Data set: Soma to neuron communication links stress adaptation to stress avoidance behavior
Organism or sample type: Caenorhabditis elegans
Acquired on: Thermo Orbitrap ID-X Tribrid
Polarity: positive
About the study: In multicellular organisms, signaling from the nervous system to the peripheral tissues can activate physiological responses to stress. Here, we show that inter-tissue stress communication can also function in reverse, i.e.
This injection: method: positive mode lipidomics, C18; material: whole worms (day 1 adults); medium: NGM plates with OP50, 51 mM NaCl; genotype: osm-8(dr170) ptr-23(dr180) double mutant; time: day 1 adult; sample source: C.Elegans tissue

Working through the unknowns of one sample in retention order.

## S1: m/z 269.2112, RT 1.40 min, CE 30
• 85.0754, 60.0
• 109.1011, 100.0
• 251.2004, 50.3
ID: Best ion formula, uncertain: C16H29O3+. Estimated probability 0.90. The spectrum may be mixed.
Fragment ions: 109.1011 C8H13+ loss of C8H16O3 | 251.2004 C16H27O2+ loss of H2O

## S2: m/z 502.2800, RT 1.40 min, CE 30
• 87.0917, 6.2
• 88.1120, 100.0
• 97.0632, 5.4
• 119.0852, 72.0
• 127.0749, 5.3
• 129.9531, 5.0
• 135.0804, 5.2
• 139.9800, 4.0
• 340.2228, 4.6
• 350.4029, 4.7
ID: By mass alone: 135.0804 C9H11O+, 127.0749 C7H11O2+, 119.0852 C9H11+, 88.1120 C5H14N+, 87.0917 C4H11N2+. No confident formula. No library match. The spectrum may be mixed.

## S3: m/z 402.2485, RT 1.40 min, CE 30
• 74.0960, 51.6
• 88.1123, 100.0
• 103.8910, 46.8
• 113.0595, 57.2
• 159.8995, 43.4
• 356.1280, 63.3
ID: Best ion formula, uncertain: C20H36NO7+. Another ion of the same compound would help confirm this. Estimated probability 0.71. The spectrum may be mixed.
Fragment ions: 74.0960 C4H12N+ | 88.1123 C5H14N+ | 113.0595 C6H9O2+

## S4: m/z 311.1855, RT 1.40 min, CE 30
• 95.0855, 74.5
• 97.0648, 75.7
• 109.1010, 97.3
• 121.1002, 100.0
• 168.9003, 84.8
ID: Best ion formula, uncertain: C17H27O5+. Estimated probability 0.64. The spectrum may be mixed.
Fragment ions: 95.0855 C7H11+ | 97.0648 C6H9O+ | 109.1010 C8H13+ | 121.1002 C9H13+ loss of C8H14O5
Chance of each structure: COC(=O)C1CCC2C(C)(CCC3(OCCO3)C2(C)C)C1=O as [M+H]+ (9%) | CCC(C)(O)CC(C)C=CC1OC2C(C)OC(=O)C2C(O)C1O as [M+H-H2O]+ (4%) | something else (87%)

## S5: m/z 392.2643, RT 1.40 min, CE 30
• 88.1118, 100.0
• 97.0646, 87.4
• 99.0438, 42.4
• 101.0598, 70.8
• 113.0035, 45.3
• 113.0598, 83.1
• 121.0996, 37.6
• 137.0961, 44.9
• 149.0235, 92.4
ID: Best ion formula, uncertain: C19H38NO7+. Estimated probability 0.51. The spectrum may be mixed.
Fragment ions: 88.1118 C5H14N+ | 97.0646 C6H9O+ | 99.0438 C5H7O2+ | 101.0598 C5H9O2+ | 113.0598 C6H9O2+ | 137.0961 C9H13O+ | 149.0235 C8H5O3+

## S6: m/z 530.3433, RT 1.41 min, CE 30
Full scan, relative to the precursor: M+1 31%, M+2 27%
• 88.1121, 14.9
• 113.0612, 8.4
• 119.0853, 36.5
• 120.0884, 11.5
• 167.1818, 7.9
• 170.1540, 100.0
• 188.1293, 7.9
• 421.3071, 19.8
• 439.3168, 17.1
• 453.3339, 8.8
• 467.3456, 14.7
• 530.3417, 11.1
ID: By mass alone: 170.1540 C10H20NO+, 119.0853 C9H11+, 88.1121 C5H14N+. No confident formula. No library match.

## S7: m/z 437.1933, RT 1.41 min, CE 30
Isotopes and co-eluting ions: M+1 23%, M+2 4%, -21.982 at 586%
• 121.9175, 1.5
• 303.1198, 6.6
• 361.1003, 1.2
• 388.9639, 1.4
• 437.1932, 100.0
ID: Best ion formula, uncertain: C24H30NaO6+. A better scan would help confirm this. Estimated probability 0.86.
Fragment ions: 303.1198 C15H20NaO5+ loss of C9H10O | 437.1932 C24H30NaO6+ (precursor)
Chance of each structure for C24H30O6 [M+Na]+: Dimethyldibenzylidene sorbitol, Cc1ccc(C2OC3COC(c4ccc(C)c(C)c4)OC3C(C(O)CO)O2)cc1C (22%) | CCc1ccc(C2OC3COC(c4ccc(CC)cc4)OC3C(C(O)CO)O2)cc1 (14%) | Cc1ccc(C2OC3COC(c4ccc(C)cc4C)OC3C(C(O)CO)O2)c(C)c1 (4%) | something else (60%)

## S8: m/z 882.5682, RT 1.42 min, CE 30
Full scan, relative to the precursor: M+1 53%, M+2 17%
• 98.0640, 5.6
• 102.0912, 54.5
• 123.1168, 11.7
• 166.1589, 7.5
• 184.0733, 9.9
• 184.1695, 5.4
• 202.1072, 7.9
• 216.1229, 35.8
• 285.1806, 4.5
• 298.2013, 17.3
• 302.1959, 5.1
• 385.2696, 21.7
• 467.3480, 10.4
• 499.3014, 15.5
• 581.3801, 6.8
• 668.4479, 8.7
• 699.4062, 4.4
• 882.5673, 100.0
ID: By mass alone: 166.1589 C11H20N+, 123.1168 C9H15+, 102.0912 C5H12NO+. No confident formula. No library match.
